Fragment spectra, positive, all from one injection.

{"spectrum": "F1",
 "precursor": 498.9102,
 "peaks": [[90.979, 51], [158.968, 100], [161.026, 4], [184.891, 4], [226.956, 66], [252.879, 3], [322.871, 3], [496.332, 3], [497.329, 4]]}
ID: Probably not a sample metabolite as such: salt cluster ion, C7H3O10F6Na6+. RT = 621 s

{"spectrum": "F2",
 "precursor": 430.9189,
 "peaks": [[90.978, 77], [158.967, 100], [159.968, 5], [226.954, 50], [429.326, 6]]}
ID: Probably not a sample metabolite as such: salt cluster ion, C6H6O12Na7+. RT = 676 s

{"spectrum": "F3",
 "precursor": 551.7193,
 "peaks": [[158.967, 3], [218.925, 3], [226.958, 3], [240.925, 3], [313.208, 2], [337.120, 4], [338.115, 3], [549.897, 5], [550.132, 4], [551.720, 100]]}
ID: Reads as inorganic or metal-containing ion. This scan alone may not settle the call. RT = 587 s

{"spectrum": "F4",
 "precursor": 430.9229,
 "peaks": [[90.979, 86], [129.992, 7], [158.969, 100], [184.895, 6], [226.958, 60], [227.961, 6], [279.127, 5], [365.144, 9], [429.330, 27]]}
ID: Reads as inorganic or metal-containing ion. RT = 614 s

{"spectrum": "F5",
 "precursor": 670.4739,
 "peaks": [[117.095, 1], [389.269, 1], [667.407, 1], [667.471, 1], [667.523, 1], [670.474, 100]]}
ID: Ion formula probably C35H70NNaO7P+. Another ion of the same compound would help confirm this. RT = 526 s

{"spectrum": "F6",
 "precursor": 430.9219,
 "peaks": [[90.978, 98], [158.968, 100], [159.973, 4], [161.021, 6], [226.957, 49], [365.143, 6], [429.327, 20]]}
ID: Reads as inorganic or metal-containing ion. RT = 645 s

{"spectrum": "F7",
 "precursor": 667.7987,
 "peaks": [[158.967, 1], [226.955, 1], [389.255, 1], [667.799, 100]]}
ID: Reads as inorganic or metal-containing ion. This scan alone may not settle the call. RT = 676 s

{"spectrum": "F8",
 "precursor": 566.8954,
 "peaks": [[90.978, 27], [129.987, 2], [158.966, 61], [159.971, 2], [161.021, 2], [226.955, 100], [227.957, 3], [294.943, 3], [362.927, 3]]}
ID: Reads as inorganic or metal-containing ion. RT = 668 s

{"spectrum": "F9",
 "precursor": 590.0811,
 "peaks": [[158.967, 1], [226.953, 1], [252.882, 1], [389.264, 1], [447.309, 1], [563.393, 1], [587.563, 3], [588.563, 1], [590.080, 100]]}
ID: Reads as inorganic or metal-containing ion. RT = 612 s

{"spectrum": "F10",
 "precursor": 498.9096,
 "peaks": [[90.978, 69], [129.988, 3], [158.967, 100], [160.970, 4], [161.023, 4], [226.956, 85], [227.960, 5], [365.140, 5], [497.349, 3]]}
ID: Reads as inorganic or metal-containing ion. RT = 651 s

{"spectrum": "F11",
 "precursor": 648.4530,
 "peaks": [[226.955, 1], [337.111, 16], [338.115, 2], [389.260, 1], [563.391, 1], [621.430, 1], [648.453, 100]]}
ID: Ranked ion formulas (unconfirmed): C34H68NO6P2+ (100% of fragment height). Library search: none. RT = 657 s

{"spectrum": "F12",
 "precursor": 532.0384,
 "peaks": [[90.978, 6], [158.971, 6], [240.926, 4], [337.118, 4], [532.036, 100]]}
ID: Reads as inorganic or metal-containing ion. This scan alone may not settle the call. RT = 576 s

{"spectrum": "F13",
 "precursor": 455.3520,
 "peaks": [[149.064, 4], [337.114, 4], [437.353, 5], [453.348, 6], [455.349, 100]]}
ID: Ion formula probably C30H47O3+. RT = 505 s

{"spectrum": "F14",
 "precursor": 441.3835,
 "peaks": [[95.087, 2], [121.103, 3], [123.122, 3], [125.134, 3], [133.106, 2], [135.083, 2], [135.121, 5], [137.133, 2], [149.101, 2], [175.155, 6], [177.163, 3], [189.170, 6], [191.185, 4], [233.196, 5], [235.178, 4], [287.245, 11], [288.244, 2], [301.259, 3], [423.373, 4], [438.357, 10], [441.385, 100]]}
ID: Mass differences fit H2O to 423.373. Fragments with one fitting formula: 137.133 C10H17+, 125.134 C9H17+, 121.103 C9H13+, 95.087 C7H11+. Ranked ion formulas (unconfirmed): C24H49N4O3+ (74% of fragment height). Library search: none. RT = 533 s

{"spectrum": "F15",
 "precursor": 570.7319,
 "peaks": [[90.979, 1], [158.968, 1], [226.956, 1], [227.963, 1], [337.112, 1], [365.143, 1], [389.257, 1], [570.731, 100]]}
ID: Reads as inorganic or metal-containing ion. RT = 603 s

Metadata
Source: Homo sapiens
MS platform: impact
Run details: extract: methanol-water (1:1); clinical group: healthy; material: feces; method: C18 reverse phase, positive ESI, Bruker Maxis Impact
Data set: SEED Grants - - Fecal
MassIVE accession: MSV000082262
